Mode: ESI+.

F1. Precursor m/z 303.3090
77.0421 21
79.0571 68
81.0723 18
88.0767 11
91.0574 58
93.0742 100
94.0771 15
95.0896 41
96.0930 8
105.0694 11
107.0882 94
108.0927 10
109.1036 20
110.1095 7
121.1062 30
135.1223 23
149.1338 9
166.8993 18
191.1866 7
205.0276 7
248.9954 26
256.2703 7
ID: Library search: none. No confident formula. By mass alone: 88.0767 C4H10NO+. Retention time: 783 s.

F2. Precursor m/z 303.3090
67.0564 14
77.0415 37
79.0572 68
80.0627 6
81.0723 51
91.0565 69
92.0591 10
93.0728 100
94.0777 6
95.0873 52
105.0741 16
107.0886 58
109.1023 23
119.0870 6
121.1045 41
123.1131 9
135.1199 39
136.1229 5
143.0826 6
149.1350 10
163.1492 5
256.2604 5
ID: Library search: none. No confident formula. Retention time: 780 s.

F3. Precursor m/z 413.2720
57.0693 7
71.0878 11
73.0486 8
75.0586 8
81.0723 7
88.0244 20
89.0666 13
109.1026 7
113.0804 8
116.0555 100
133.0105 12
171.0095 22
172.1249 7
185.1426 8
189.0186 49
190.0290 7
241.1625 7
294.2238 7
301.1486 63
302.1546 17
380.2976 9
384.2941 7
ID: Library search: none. No confident formula. By mass alone: 109.1026 C8H13+. Retention time: 780 s.

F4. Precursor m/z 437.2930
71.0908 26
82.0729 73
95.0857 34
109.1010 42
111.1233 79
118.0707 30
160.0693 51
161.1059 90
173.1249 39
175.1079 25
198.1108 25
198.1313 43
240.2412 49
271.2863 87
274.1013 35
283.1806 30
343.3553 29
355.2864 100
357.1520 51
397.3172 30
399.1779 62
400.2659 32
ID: Tentative composition C25H41O6+. Retention time: 753 s.

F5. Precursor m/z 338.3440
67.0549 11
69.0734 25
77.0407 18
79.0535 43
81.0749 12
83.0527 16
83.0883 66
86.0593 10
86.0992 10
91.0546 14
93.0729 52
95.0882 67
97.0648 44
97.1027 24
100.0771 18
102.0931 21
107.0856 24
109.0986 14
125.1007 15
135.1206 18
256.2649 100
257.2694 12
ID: Composition C22H44NO+; not identified further. Much of the strong signal is not assigned to this ion. Retention time: 749 s.

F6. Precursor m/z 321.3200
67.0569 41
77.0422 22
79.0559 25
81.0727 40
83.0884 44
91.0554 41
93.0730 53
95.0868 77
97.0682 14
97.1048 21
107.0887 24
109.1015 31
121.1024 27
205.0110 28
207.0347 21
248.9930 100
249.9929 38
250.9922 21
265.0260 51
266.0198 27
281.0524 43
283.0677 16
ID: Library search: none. No confident formula. By mass alone: 121.1024 C9H13+, 109.1015 C8H13+, 95.0868 C7H11+, 91.0554 C7H7+. Retention time: 784 s.

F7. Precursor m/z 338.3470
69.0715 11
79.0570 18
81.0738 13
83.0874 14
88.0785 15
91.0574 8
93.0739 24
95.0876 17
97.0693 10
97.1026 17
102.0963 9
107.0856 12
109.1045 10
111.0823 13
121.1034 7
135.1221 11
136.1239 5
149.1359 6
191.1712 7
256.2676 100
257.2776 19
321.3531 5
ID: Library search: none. No confident formula. By mass alone: 107.0856 C8H11+, 97.1026 C7H13+. Retention time: 758 s.

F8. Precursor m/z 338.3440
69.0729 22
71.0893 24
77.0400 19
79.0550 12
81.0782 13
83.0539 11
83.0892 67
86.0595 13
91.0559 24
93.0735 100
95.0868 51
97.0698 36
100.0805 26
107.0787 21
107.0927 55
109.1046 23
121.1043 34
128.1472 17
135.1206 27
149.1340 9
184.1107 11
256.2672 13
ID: Composition C22H44NO+; not identified further. Much of the strong signal is not assigned to this ion. Retention time: 749 s.

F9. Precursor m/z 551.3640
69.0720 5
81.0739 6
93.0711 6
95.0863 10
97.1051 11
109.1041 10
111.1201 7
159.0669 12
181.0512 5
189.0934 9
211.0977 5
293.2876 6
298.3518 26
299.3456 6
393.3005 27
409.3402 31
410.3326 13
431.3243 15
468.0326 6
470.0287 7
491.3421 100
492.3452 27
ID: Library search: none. No confident formula. Mass differences fit C2H4O2 to 491.3421. By mass alone: 95.0863 C7H11+, 93.0711 C7H9+. Retention time: 757 s.

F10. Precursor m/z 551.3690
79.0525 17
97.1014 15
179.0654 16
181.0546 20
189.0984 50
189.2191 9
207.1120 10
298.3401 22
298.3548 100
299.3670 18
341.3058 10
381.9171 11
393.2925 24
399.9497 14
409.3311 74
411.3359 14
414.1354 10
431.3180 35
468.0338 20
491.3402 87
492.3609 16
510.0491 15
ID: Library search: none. No confident formula. By mass alone: 97.1014 C7H13+. Retention time: 758 s.

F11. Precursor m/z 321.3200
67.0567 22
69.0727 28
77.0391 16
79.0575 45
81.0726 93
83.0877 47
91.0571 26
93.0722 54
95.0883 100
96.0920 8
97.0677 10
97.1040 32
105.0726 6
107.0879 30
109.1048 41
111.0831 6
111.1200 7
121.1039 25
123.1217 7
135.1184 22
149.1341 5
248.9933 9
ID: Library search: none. No confident formula. By mass alone: 77.0391 C6H5+. Retention time: 778 s.

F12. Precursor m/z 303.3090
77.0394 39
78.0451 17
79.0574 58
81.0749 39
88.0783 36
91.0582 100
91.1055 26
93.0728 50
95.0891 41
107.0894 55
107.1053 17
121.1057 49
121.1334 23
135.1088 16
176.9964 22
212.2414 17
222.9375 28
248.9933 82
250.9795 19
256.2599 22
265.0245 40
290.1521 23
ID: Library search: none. No confident formula. By mass alone: 77.0394 C6H5+. Retention time: 784 s.

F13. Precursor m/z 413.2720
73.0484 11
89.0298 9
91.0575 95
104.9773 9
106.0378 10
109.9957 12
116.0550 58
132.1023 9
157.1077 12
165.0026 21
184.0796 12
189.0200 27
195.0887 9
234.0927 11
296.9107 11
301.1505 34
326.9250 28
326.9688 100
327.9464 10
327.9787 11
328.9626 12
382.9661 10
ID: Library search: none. No confident formula. Retention time: 787 s.

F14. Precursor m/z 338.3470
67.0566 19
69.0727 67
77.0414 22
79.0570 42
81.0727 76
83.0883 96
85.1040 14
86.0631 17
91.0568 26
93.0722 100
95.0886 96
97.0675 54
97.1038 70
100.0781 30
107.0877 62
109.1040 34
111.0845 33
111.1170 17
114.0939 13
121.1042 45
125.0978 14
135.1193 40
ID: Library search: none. No confident formula. By mass alone: 111.1170 C8H15+. Retention time: 786 s.

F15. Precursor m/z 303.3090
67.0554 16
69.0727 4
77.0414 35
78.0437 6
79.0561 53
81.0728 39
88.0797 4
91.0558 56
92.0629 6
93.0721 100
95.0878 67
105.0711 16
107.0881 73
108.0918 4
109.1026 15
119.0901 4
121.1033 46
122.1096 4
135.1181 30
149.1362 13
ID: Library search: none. No confident formula. By mass alone: 67.0554 C5H7+. Retention time: 780 s.

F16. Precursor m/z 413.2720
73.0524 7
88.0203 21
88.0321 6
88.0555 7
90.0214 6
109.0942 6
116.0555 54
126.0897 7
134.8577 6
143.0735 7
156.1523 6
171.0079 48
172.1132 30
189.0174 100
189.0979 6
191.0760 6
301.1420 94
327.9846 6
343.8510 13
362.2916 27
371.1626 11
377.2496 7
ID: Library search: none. No confident formula. By mass alone: 172.1132 C12H14N+. Retention time: 779 s.

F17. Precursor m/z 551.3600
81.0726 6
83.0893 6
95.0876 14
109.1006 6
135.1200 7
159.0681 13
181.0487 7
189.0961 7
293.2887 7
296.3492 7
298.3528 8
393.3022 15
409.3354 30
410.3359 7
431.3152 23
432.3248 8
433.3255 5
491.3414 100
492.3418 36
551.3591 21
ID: Tentative composition C29H52NaO8+. The call may need more than this one scan. Retention time: 756 s.
Peak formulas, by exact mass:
551.3591 C29H52NaO8+ (precursor)
491.3414 C29H47O6+ loss of H5NaO2
431.3152 C25H44NaO4+ loss of C4H8O4
409.3354 C25H45O4+ loss of C4H7NaO4
393.3022 C24H41O4+ loss of C5H11NaO4
181.0487 C7H10NaO4+

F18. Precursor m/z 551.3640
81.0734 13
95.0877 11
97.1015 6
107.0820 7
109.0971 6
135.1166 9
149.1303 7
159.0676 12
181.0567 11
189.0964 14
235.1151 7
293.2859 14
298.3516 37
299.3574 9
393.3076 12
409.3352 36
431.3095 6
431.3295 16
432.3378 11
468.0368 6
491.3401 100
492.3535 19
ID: Tentative composition C32H47N4O4+. Retention time: 757 s.
Peak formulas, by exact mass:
491.3401 C30H43N4O2+ loss of C2H4O2
432.3378 C26H44N2O3+•
431.3295 C26H43N2O3+ loss of C6H4N2O
431.3095 C29H39N2O+ loss of C3H8N2O3
293.2859 C20H37O+
159.0676 C8H7N4+
149.1303 C6H17N2O2+
107.0820 C3H11N2O2+
97.1015 C7H13+

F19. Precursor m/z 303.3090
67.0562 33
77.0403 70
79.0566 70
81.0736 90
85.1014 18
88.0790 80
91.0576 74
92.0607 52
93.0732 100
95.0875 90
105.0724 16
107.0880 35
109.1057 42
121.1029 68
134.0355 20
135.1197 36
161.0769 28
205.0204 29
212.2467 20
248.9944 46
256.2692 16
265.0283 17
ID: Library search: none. No confident formula. By mass alone: 85.1014 C6H13+. Retention time: 784 s.

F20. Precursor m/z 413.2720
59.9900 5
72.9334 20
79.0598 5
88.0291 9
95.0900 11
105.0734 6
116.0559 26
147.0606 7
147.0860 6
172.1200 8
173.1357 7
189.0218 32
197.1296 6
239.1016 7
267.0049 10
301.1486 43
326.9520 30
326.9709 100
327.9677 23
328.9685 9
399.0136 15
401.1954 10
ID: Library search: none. No confident formula. By mass alone: 172.1200 C6H14N5O+. Retention time: 784 s.

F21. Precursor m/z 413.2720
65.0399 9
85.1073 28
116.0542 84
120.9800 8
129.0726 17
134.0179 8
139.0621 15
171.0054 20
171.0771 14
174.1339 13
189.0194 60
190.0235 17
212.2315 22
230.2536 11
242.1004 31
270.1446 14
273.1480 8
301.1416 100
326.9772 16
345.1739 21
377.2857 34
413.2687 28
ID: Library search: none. No confident formula. By mass alone: 171.0771 C7H11N2O3+. Retention time: 761 s.

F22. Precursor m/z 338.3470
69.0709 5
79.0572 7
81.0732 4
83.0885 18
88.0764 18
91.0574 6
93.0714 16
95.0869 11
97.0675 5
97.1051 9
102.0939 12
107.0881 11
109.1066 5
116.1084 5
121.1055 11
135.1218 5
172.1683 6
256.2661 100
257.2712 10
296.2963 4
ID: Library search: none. No confident formula. By mass alone: 116.1084 C6H14NO+, 95.0869 C7H11+, 88.0764 C4H10NO+, 69.0709 C5H9+. Retention time: 750 s.

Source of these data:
Mass spectrometer: Xevo G2 Q-Tof
Preparation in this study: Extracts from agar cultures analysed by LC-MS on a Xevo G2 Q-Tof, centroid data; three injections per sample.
Medium: LB
Run type: medium control
Title: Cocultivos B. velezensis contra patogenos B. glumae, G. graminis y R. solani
